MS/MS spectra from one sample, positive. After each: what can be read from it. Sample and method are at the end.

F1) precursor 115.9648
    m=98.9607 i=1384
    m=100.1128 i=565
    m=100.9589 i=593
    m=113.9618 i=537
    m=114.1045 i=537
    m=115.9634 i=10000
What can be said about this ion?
Likely inorganic or metal-containing ion. RT = 9.9 min

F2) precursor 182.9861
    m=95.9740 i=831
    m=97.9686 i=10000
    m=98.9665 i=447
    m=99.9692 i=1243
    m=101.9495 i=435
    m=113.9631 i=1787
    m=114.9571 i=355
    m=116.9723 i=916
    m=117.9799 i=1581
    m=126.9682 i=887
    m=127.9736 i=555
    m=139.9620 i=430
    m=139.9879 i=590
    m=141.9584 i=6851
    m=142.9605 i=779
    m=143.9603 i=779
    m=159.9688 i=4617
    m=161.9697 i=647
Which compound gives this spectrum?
Likely inorganic or metal-containing ion. RT = 9.9 min

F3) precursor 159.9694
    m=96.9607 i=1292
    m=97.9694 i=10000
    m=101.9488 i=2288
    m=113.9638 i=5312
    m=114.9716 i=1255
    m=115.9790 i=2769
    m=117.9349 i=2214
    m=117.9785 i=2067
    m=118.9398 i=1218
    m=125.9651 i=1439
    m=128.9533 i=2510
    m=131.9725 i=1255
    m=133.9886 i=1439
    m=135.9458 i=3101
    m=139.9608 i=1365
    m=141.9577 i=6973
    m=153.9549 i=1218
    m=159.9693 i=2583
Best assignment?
Likely inorganic or metal-containing ion. A better scan would help confirm this. RT = 10.0 min

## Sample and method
Organism or sample type: Homo sapiens
MS platform: maXis
Study design: Skin swabs from two human subjects were collected over a grid of body sites and time points to map molecules across the skin surface. Beauty products, chemical standards, cosmetic ingredients, human cells and microbe extracts were run as references for molecular networking.
Material: skin swab
Title: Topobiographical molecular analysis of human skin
